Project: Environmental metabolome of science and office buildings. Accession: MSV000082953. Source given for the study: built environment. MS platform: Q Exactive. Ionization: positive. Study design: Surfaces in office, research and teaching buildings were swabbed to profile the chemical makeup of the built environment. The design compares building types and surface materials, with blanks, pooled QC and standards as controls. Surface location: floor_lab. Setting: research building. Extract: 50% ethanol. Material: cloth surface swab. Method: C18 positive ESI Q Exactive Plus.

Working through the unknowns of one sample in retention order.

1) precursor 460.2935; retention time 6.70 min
89.060 = 100 "C4H9O2+"
363.310 = 93 "C20H43O5+ (loss of H3NO3S)"
133.086 = 43 "C6H13O3+"
195.123 = 37 "C8H19O5+"
57.070 = 27 "C4H9+"
71.085 = 26 "C5H11+"
163.075 = 22 "C10H11O2+"
85.101 = 19 "C6H13+"
364.314 = 13
105.033 = 12 "C7H5O+"
177.112 = 10 "C8H17O4+"
351.214 = 9
95.085 = 8 "C7H11+"
107.085 = 7 "C8H11+"
107.070 = 7 "C4H11O3+"
151.096 = 7 "C6H15O4+"
81.070 = 7 "C6H9+"
69.070 = 7 "C5H9+"
93.070 = 7 "C7H9+"
135.117 = 6 "C10H15+"
121.101 = 6 "C9H13+"
97.101 = 6 "C7H13+"
125.096 = 5 "C8H13O+"
109.101 = 5 "C8H13+"
119.085 = 5 "C9H11+"
333.202 = 4
73.065 = 4 "C4H9O+"
83.085 = 4
What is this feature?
Tentatively CCCCCCCCCCCCOCCOCCOCCOCCOS(=O)(=O)O or a related isomer (C20H42O8S, [M+NH4]+). (p = 0.55).
Chance of each structure for C20H42O8S [M+NH4]+: CCCCCCCCCCCCOCCOCCOCCOCCOS(=O)(=O)O (55%); something else (45%)

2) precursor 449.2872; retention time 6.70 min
449.288 = 100 "precursor"
149.060 = 14 "C9H9O2+"
163.075 = 13 "C10H11O2+"
105.034 = 6 "C7H5O+"
95.085 = 4 "C7H11+"
71.086 = 3 "C5H11+"
333.204 = 3 "C18H30NaO4+ (loss of C6H12O2)"
57.070 = 3 "C4H9+"
69.070 = 3 "C5H9+"
83.086 = 3 "C6H11+"
109.101 = 2 "C8H13+"
150.063 = 2
89.060 = 2
81.070 = 2 "C6H9+"
121.101 = 2 "C9H13+"
97.101 = 2 "C7H13+"
107.086 = 2 "C8H11+"
164.079 = 2
155.010 = 2
97.065 = 2 "C6H9O+"
99.044 = 2 "C5H7O2+"
93.070 = 2 "C7H9+"
127.112 = 2 "C8H15O+"
145.101 = 2 "C11H13+"
111.080 = 1 "C7H11O+"
109.065 = 1 "C7H9O+"
133.086 = 1
55.055 = 1 "C4H7+"
Identity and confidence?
Best ion formula, uncertain: C24H42NaO6+. (p = 0.56)

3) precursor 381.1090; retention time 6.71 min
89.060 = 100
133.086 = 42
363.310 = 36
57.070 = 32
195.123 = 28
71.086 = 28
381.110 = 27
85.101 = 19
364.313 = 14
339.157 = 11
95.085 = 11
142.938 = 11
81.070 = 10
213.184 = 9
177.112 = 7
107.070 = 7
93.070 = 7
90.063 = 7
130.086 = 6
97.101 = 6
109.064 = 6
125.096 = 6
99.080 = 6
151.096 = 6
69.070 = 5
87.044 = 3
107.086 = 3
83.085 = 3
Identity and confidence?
Fragments with one fitting formula: 151.096 C6H15O4+, 133.086 C6H13O3+, 130.086 C6H12NO2+, 125.096 C8H13O+, 109.064 C7H9O+, 107.070 C4H11O3+, 99.080 C6H11O+, 97.101 C7H13+, 95.085 C7H11+, 93.070 C7H9+, 89.060 C4H9O2+, 85.101 C6H13+, 81.070 C6H9+, 71.086 C5H11+, 69.070 C5H9+, 57.070 C4H9+. Commonly read as 133.086 (polyethylene glycol unit), 89.060 (polyethylene glycol unit), though other structures fit. No formula scored well. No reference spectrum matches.

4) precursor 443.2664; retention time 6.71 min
89.060 = 100 "C4H9O2+"
199.073 = 53
57.070 = 51 "C4H9+"
163.075 = 40 "C10H11O2+"
299.161 = 39
105.033 = 36 "C7H5O+"
399.250 = 29
133.086 = 25 "C6H13O3+"
101.096 = 23 "C6H13O+"
363.310 = 23 "C20H43O5+ (loss of SO3)"
254.138 = 20
83.085 = 19 "C6H11+"
71.085 = 18 "C5H11+"
195.122 = 18 "C8H19O5+"
236.127 = 15
145.122 = 14 "C8H17O2+"
55.055 = 13 "C4H7+"
311.058 = 10
85.101 = 10 "C6H13+"
253.016 = 9
95.085 = 8 "C7H11+"
143.010 = 8
81.070 = 8 "C6H9+"
59.049 = 7 "C3H7O+"
109.101 = 7 "C8H13+"
315.178 = 6
125.096 = 6 "C8H13O+"
121.065 = 6 "C8H9O+"
Annotation?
Ion C20H43O8S+, likely [M+H]+ of C20H42O8S; structure open. This scan alone may not settle the call. (p = 0.78).
Chance of each structure for C20H42O8S [M+H]+: CCCCCCCCCCCCOCCOCCOCCOCCOS(=O)(=O)O (37%); something else (63%)

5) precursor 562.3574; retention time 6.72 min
227.127 = 100 "C12H19O4+"
189.112 = 61 "C9H17O4+"
125.096 = 60 "C8H13O+"
357.227 = 54 "C19H33O6+"
397.222 = 40
97.101 = 38 "C7H13+"
415.233 = 37 "C21H35O8+ (loss of C7H17NO2)"
527.321 = 30 "C28H47O9+ (loss of H2O + NH3)"
113.096 = 19 "C7H13O+"
83.085 = 16 "C6H11+"
107.085 = 14 "C8H11+"
109.101 = 14 "C8H13+"
85.101 = 13 "C6H13+"
345.202 = 13
81.070 = 13 "C6H9+"
89.059 = 13 "C4H9O2+"
245.138 = 13 "C12H21O5+"
71.085 = 12 "C5H11+"
57.070 = 12 "C4H9+"
95.085 = 12 "C7H11+"
171.102 = 10 "C9H15O3+"
55.055 = 10 "C4H7+"
111.080 = 9 "C7H11O+"
93.070 = 9 "C7H9+"
67.054 = 9 "C5H7+"
228.131 = 8
153.091 = 8 "C9H13O2+"
69.070 = 7 "C5H9+"
Which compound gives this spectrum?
Best ion formula, uncertain: C28H52NO10+.

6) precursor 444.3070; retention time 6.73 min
199.073 = 100 "C6H16O5P+"
299.161 = 90 "C12H28O6P+ (loss of C8H19NO)"
399.250 = 63 "C18H40O7P+ (loss of C2H7N)"
57.070 = 52 "C4H9+"
101.096 = 44 "C6H13O+"
89.060 = 34 "C4H9O2+"
83.085 = 27 "C6H11+"
55.055 = 19 "C4H7+"
143.010 = 12 "C2H8O5P+"
145.122 = 10 "C8H17O2+"
98.984 = 9 "H4O4P+"
400.253 = 9
300.165 = 8
59.049 = 7 "C3H7O+"
105.033 = 4 "C7H5O+"
133.086 = 4 "C6H13O3+"
200.076 = 4
125.000 = 4 "C2H6O4P+"
142.122 = 4
71.085 = 4
315.180 = 4
243.099 = 4
195.122 = 3
107.085 = 3
125.096 = 3
225.088 = 3
163.075 = 2
109.101 = 2
Which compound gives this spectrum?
Ion C20H47NO7P+, likely [M+NH4]+ of C20H43O7P; structure open. (p = 0.86)

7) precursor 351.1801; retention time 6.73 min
149.023 = 100 "C8H5O3+"
207.029 = 68 "C10H7O5+ (loss of C9H20O)"
71.086 = 30 "C5H11+"
85.101 = 21 "C6H13+"
57.070 = 15 "C4H9+"
99.080 = 12 "C6H11O+"
149.060 = 11 "C9H9O2+"
95.086 = 7 "C7H11+"
99.044 = 6 "C5H7O2+"
89.060 = 5 "C4H9O2+"
81.070 = 5 "C6H9+"
101.060 = 5 "C5H9O2+"
105.034 = 5 "C7H5O+"
83.086 = 4 "C6H11+"
93.070 = 4 "C7H9+"
208.032 = 4
67.054 = 4
100.083 = 3
121.101 = 3
113.059 = 3
133.101 = 3
125.096 = 2
150.027 = 2
69.070 = 2
123.080 = 2
107.085 = 2
109.101 = 2
What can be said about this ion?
Ion C19H27O6+, likely [M+H]+ of C19H26O6; structure open. (p = 0.85)

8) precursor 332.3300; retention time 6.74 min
119.085 = 100 "C9H11+"
332.331 = 64 "precursor"
149.023 = 59
149.059 = 29
212.237 = 20 "C14H30N+ (loss of C9H12)"
83.085 = 11 "C6H11+"
58.065 = 10 "C3H8N+"
91.054 = 8 "C7H7+"
55.054 = 6 "C4H7+"
85.101 = 5 "C6H13+"
120.089 = 4
57.070 = 4
105.033 = 3
71.086 = 3
251.127 = 3
150.063 = 2
296.330 = 2
190.049 = 2
117.070 = 2
95.086 = 2
Which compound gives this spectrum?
[M]+ of C23H42N; probably dodecyl-[(4-ethylphenyl)methyl]-dimethylazanium, CCCCCCCCCCCC[N+](C)(C)Cc1ccc(CC)cc1 or a near isomer. (p = 0.72).
Chance of each structure for C23H42N [M]+: dodecyl-[(4-ethylphenyl)methyl]-dimethylazanium, CCCCCCCCCCCC[N+](C)(C)Cc1ccc(CC)cc1 (72%); something else (28%)

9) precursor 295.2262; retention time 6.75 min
277.216 = 100 "C18H29O2+ (loss of H2O)"
151.111 = 59 "C10H15O+ (loss of C8H16O2)"
81.070 = 32 "C6H9+"
93.070 = 29 "C7H9+"
67.054 = 25 "C5H7+"
71.085 = 25 "C5H11+"
107.085 = 25 "C8H11+ (loss of C10H20O3)"
133.101 = 24 "C10H13+ (loss of C8H18O3)"
95.085 = 23 "C7H11+"
69.070 = 22 "C5H9+"
99.080 = 21 "C6H11O+ (loss of C12H20O2)"
95.049 = 21 "C6H7O+"
105.070 = 20 "C8H9+ (loss of C10H22O3)"
109.101 = 19 "C8H13+ (loss of C10H18O3)"
161.132 = 18 "C12H17+ (loss of C6H14O3)"
179.143 = 18 "C12H19O+ (loss of C6H12O2)"
147.116 = 16 "C11H15+ (loss of C7H16O3)"
135.117 = 16 "C10H15+ (loss of C8H16O3)"
79.054 = 16 "C6H7+"
121.101 = 15 "C9H13+ (loss of C9H18O3)"
81.033 = 15 "C5H5O+"
295.227 = 15 "precursor"
83.085 = 13 "C6H11+"
91.054 = 13 "C7H7+"
125.096 = 12 "C8H13O+ (loss of C10H18O2)"
135.080 = 12 "C9H11O+ (loss of C9H20O2)"
259.205 = 12 "C18H27O+ (loss of 2 H2O)"
57.070 = 12 "C4H9+"
Identity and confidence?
Ion C18H31O3+, likely [M+H]+ of C18H30O3; structure open. (p = 0.99)

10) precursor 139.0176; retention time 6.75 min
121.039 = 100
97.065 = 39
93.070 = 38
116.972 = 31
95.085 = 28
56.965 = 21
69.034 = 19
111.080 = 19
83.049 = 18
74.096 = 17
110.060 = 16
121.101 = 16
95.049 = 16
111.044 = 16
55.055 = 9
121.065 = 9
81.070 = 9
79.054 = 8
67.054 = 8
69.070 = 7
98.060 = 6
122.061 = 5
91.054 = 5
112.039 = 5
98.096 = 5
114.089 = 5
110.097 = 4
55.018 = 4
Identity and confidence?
Fragments with one fitting formula: 55.055 C4H7+. No formula scored well. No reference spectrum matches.

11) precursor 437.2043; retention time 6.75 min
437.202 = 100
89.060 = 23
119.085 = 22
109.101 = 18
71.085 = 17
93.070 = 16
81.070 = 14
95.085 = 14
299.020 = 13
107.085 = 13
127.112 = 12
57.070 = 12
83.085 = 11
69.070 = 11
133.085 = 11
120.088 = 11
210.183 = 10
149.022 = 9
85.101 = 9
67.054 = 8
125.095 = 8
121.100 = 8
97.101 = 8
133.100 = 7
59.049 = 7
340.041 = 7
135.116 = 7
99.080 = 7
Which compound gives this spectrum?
Fragments with one fitting formula: 127.112 C8H15O+, 119.085 C9H11+, 109.101 C8H13+, 107.085 C8H11+, 97.101 C7H13+, 95.085 C7H11+, 93.070 C7H9+, 89.060 C4H9O2+, 85.101 C6H13+, 83.085 C6H11+, 81.070 C6H9+, 71.085 C5H11+, 69.070 C5H9+, 67.054 C5H7+, 59.049 C3H7O+, 57.070 C4H9+. Commonly read as 89.060 (polyethylene glycol unit), though other structures fit. No formula scored well. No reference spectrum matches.

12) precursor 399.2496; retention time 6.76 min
199.073 = 100 "C6H16O5P+"
57.070 = 67 "C4H9+"
101.096 = 51 "C6H13O+"
299.161 = 47 "C12H28O6P+ (loss of C6H12O)"
83.085 = 31 "C6H11+"
55.054 = 28 "C4H7+"
143.010 = 16 "C2H8O5P+"
98.984 = 15 "H4O4P+"
399.250 = 10 "precursor"
59.049 = 6 "C3H7O+"
125.000 = 5 "C2H6O4P+"
300.165 = 5
200.076 = 4
243.099 = 3
225.088 = 3
142.122 = 2
Annotation?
Likely Tri(butoxyethyl)phosphate, CCCCOCCOP(=O)(OCCOCCCC)OCCOCCCC (C18H39O7P, [M+H]+). (p = 0.80).
Chance of each structure for C18H39O7P [M+H]+: Tri(butoxyethyl)phosphate, CCCCOCCOP(=O)(OCCOCCCC)OCCOCCCC (80%); something else (20%)

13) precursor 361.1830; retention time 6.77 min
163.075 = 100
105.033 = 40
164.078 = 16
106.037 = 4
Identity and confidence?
Best ion formula, uncertain: C20H26NO5+. What was isolated is the M+1 isotope of that ion. (p = 0.55)

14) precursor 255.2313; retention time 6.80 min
214.216 = 100
57.070 = 45 "C4H9+ (loss of C12H22O2)"
71.085 = 36 "C5H11+ (loss of C11H20O2)"
83.085 = 33 "C6H11+ (loss of C10H20O2)"
69.070 = 30 "C5H9+ (loss of C11H22O2)"
219.210 = 28 "C16H27+ (loss of 2 H2O)"
95.085 = 28 "C7H11+ (loss of C9H20O2)"
97.101 = 27 "C7H13+ (loss of C9H18O2)"
81.070 = 24 "C6H9+ (loss of C10H22O2)"
135.117 = 23 "C10H15+ (loss of C6H16O2)"
149.132 = 20
109.101 = 19 "C8H13+ (loss of C8H18O2)"
121.101 = 18 "C9H13+ (loss of C7H18O2)"
85.101 = 18 "C6H13+ (loss of C10H18O2)"
107.085 = 17 "C8H11+ (loss of C8H20O2)"
237.221 = 16 "C16H29O+ (loss of H2O)"
67.054 = 14 "C5H7+ (loss of C11H24O2)"
93.070 = 14 "C7H9+ (loss of C9H22O2)"
55.054 = 13 "C4H7+"
97.065 = 12 "C6H9O+ (loss of C10H22O)"
163.148 = 12
111.080 = 12 "C7H11O+ (loss of C9H20O)"
123.117 = 12 "C9H15+ (loss of C7H16O2)"
139.111 = 12 "C9H15O+ (loss of C7H16O)"
215.220 = 10
153.127 = 10 "C10H17O+ (loss of C6H14O)"
125.096 = 10 "C8H13O+ (loss of C8H18O)"
167.143 = 8 "C11H19O+ (loss of C5H12O)"
Identity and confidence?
The ion is C16H31O2+. Likely class: Fatty Acyls. (p = 1.00)

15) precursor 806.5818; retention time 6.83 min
89.060 = 100 "C4H9O2+"
133.086 = 52 "C6H13O3+"
57.070 = 21 "C4H9+"
71.086 = 20 "C5H11+"
85.101 = 20 "C6H13+"
177.112 = 20 "C8H17O4+"
87.044 = 14 "C4H7O2+"
117.091 = 10 "C6H13O2+"
73.065 = 10 "C4H9O+"
243.232 = 8 "C15H31O2+"
130.086 = 7
287.258 = 5 "C17H35O3+"
97.101 = 4 "C7H13+"
131.070 = 4 "C6H11O3+"
99.117 = 4
221.138 = 4
155.179 = 3
161.117 = 3
107.070 = 3
175.096 = 3
90.063 = 3
789.555 = 2
83.085 = 2
134.089 = 2
What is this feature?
Tentatively CCCCCCCCCCCOCCOCCOCCOCCOCCOCCOCCOCCOCCOCCOCCOCCOCCOCCO or a related isomer (C39H80O15, [M+NH4]+). (p = 0.52).
Chance of each structure for C39H80O15 [M+NH4]+: CCCCCCCCCCCOCCOCCOCCOCCOCCOCCOCCOCCOCCOCCOCCOCCOCCOCCO (38%); something else (62%)
